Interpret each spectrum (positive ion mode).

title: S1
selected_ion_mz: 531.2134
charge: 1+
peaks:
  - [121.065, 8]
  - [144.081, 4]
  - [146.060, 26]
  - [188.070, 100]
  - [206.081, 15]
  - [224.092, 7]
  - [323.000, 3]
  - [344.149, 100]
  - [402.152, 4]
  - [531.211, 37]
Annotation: Fragments with one fitting formula: 121.065 C8H9O+. Tentative formulas, best first: C30H31N2O7+ 0.11. Eluted at 5.7 min.

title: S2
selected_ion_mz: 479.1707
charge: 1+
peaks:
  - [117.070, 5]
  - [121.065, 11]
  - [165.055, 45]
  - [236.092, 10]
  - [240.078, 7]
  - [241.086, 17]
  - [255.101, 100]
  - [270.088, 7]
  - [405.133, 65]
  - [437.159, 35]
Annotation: Mass differences fit C2H2O to 437.159. Tentative formulas, best first: C27H27O8+ 0.88. If C27H27O8+: fragments: 437.159 C25H25O7+, 405.133 C24H21O6+, 255.101 C16H15O3+, 241.086 C15H13O3+, 165.055 C9H9O3+, 121.065 C8H9O+. Eluted at 5.7 min.

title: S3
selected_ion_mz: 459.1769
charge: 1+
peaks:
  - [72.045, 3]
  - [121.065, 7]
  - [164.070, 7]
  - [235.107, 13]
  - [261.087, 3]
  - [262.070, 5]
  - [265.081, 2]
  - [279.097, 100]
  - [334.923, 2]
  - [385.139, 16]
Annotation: Fragments with one fitting formula: 121.065 C8H9O+. Tentative formulas, best first: C23H27N2O8+ 0.29. Eluted at 5.8 min.

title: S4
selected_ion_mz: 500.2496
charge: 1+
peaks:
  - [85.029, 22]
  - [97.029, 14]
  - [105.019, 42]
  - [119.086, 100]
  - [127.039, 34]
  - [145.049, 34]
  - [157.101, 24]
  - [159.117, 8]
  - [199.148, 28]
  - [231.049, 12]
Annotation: Fragments: 119.086 C9H11+, 105.019 C3H5O4+. Likely formula C24H34O10 ([M+NH4]+, ion C24H38NO10+). Confidence 0.86. Eluted at 5.8 min.

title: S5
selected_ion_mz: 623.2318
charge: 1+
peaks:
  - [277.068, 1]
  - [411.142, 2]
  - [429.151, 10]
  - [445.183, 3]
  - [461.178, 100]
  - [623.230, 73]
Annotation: Mass differences fit C6H10O5 to 461.178. Likely formula C28H40O14 ([M+Na]+, ion C28H40NaO14+). Confidence 0.88. Eluted at 5.8 min.

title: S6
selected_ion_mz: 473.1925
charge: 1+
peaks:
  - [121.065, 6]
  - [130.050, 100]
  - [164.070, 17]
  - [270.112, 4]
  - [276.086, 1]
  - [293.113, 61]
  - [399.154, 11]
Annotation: Fragments with one fitting formula: 130.050 C5H8NO3+, 121.065 C8H9O+. Tentative formulas, best first: C24H29N2O8+ 0.34. Eluted at 5.8 min.

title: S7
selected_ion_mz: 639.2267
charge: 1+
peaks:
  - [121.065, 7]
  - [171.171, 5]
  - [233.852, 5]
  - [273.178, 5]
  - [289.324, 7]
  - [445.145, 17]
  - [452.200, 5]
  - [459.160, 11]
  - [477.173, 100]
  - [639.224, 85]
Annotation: Mass differences fit C6H10O5 to 477.173. Fragments with one fitting formula: 121.065 C8H9O+. Eluted at 5.8 min.

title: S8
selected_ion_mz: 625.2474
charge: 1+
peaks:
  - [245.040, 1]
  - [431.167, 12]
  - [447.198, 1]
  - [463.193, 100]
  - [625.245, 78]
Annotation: Mass differences fit C6H10O5 to 463.193. Main product ions: 463.193 C22H32NaO9+, 431.167 C21H28NaO8+. Ion formula probably C28H42NaO14+. Confidence 0.83. Eluted at 5.9 min.

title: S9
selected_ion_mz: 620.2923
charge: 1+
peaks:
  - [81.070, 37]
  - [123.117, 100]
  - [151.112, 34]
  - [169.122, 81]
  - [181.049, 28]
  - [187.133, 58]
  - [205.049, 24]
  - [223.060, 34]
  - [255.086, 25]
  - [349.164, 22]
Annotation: Ion formula probably C28H46NO14+. This ion alone may not settle the call. Confidence 0.80. Eluted at 5.9 min.

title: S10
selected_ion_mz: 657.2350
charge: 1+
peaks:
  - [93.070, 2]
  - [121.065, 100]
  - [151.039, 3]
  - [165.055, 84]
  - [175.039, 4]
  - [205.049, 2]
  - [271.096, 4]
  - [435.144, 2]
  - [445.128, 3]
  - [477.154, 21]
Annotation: Fragments with one fitting formula: 121.065 C8H9O+. Tentative formulas, best first: C41H34N2NaO5+ 0.22; C37H37O11+ 0.14. Eluted at 5.9 min.

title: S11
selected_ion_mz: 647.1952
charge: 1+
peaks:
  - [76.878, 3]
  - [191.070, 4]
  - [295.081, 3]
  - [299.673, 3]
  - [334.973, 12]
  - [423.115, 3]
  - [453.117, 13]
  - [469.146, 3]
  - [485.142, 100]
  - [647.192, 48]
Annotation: Mass differences fit C6H10O5 to 485.142. Peaks explained: 485.142 C23H26NaO10+, 191.070 C11H11O3+. Likely formula C29H36O15 ([M+Na]+, ion C29H36NaO15+). Confidence 0.84. Eluted at 6.0 min.

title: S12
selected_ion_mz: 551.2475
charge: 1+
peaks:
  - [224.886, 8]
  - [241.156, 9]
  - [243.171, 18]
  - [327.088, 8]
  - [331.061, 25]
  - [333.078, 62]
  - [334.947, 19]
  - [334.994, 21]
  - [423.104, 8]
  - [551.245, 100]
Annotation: Ion formula probably C26H40NaO11+. This ion alone may not settle the call. Eluted at 6.1 min.

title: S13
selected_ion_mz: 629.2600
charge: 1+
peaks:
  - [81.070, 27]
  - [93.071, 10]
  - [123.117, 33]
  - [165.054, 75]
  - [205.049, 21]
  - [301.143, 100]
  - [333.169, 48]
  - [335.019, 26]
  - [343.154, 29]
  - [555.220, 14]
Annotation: Fragments with one fitting formula: 123.117 C9H15+, 81.070 C6H9+. Eluted at 6.2 min.

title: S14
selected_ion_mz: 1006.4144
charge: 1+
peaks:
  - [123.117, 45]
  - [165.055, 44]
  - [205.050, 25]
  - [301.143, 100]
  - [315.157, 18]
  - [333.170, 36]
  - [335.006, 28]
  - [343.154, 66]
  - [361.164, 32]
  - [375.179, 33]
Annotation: Fragments with one fitting formula: 123.117 C9H15+. Eluted at 6.2 min.

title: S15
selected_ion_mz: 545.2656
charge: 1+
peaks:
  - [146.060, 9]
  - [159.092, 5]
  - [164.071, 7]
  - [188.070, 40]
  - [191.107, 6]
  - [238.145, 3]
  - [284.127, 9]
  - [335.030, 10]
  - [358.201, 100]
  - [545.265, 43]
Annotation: Fragments with one fitting formula: 159.092 C10H11N2+. Tentative formulas, best first: C32H37N2O6+ 0.15. Eluted at 6.5 min.

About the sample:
Sample origin: Fraxinus pennsylvanica
Mass spectrometer: Orbitrap Fusion
Study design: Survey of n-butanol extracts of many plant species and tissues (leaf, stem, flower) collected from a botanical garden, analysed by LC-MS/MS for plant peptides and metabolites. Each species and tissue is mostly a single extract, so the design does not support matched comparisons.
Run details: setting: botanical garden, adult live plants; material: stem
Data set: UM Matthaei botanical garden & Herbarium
Tags: Plant peptides
